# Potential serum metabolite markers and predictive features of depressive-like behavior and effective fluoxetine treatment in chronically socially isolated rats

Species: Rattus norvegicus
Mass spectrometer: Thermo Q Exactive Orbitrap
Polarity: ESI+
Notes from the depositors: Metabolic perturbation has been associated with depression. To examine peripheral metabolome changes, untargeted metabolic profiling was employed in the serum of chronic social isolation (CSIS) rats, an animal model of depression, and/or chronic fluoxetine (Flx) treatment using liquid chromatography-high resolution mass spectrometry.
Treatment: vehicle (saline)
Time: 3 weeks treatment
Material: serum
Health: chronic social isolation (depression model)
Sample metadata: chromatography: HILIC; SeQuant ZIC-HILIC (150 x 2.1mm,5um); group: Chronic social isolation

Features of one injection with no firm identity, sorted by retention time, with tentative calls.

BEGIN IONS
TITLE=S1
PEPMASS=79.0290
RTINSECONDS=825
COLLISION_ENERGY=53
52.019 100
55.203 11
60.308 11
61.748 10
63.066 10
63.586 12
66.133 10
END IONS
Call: The ion is C4H3N2+. This scan alone may not settle the call.
Assigned peaks: m/z 52.019 C3H2N+ (HCN lost)
Possible structures for C4H2N2 [M+H]+ (probability): fumaronitrile, N#CC=CC#N (0.10); something else (0.90)

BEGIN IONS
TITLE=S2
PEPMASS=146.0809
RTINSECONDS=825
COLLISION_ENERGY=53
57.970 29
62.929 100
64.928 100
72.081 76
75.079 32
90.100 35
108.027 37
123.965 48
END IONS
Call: The ion is C6H12NO3+. This scan alone may not settle the call. Much of the strong signal is not assigned to this ion.

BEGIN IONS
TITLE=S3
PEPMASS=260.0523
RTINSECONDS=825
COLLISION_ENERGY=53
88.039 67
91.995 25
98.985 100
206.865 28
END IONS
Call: [M+H]+ of C6H14NO8P; best candidate, uncertain: glycero-3-phosphoserine, NC(COP(=O)(O)OCC(O)CO)C(=O)O. Likely class: Glycerophospholipids.
Assigned peaks: m/z 88.039 C3H6NO2+ (C3H9O6P lost); m/z 98.985 H4O4P+ (C6H11NO4 lost)
Possible structures for C6H14NO8P [M+H]+ (probability): glycero-3-phosphoserine, NC(COP(=O)(O)OCC(O)CO)C(=O)O (0.69); NC(COP(=O)(O)OC(CO)CO)C(=O)O (0.07); something else (0.24)
